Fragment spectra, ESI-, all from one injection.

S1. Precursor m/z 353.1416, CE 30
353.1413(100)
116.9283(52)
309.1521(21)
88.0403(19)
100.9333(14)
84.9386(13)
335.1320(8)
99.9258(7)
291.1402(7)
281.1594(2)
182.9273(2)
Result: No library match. No confident formula. Neutral losses: H2O to 335.1320, CO2 to 309.1521. Fragments with one fitting formula: 88.0403 C3H6NO2-. It comes off at 6.7 min.

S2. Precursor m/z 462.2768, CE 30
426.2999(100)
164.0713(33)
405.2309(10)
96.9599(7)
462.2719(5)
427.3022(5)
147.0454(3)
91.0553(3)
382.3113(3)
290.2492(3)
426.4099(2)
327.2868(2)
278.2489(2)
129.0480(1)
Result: Tentatively the lipid FA 18:2 amide of phenylalanine (C27H41NO3, [M+Cl]-). Confidence 0.65. It comes off at 6.7 min.
Fragment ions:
  164.0713 C9H10NO2-
  426.2999 C27H40NO3- (HCl lost)
  462.2719 precursor

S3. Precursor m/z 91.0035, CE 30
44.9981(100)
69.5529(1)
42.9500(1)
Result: Composition C2H3O4-; not identified further. A better scan would help confirm this. Confidence 0.93. It comes off at 6.7 min.
Fragment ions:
  44.9981 CHO2- (CH2O2 lost)

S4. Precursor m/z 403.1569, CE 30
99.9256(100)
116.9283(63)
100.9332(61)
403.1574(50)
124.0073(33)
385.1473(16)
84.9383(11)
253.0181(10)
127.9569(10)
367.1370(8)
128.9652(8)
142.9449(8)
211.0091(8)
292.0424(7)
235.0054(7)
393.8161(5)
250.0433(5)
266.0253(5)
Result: Probably not a sample metabolite as such: iron adduct ion, FeC18H34NO3Cl-. Confidence 0.53. It comes off at 6.7 min.

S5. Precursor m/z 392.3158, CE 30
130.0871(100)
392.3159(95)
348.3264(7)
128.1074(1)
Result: Likely the lipid FA 18:2 amide of leucine (C24H43NO3, [M-H]-). Confidence 0.78. It comes off at 6.7 min.
Fragment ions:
  130.0871 C6H12NO2-
  348.3264 C23H42NO- (CO2 lost)
  392.3159 precursor

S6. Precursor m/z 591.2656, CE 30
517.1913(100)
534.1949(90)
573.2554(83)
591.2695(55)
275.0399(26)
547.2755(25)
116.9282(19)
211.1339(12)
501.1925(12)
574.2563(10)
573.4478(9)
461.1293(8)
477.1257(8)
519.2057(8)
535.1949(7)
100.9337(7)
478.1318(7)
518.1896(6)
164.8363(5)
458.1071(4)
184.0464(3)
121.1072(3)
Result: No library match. No confident formula. Neutral losses: H2O to 573.2554, CO2 to 547.2755. It comes off at 6.7 min.

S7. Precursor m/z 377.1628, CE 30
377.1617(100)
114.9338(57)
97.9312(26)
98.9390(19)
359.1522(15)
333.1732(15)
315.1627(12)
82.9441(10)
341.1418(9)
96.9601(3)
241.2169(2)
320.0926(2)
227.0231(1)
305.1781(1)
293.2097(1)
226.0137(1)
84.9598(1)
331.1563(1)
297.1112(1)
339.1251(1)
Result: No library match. No confident formula. Neutral losses: H2O to 359.1522, 2 H2O to 341.1418, CO2 to 333.1732. It comes off at 6.8 min.

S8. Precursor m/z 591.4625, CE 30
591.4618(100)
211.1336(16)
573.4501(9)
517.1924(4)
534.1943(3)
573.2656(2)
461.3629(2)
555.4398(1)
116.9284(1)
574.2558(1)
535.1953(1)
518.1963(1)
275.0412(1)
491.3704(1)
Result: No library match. Formula candidates: C36H63O6- (score 0.92, explains 48%). The first would be C36H64O6 as [M-H]-. If C36H63O6-: assigned ions: 573.4501 C36H61O5-, 555.4398 C36H59O4-, 461.3629 C29H49O4-, 211.1336 C12H19O3-. It comes off at 6.8 min.

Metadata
Organism or sample type: Mus musculus
Mass spectrometer: Thermo Orbitrap Exploris 120
Preparation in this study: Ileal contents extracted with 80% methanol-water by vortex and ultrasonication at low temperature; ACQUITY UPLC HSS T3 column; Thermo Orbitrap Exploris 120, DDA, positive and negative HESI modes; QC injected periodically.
Sample: dose: 24 mg/kg; strain: C57BL/6J; treatment: sodium fluoride (gavage); extract: 80% methanol-water; material: ileal contents; time: 8 weeks
Title: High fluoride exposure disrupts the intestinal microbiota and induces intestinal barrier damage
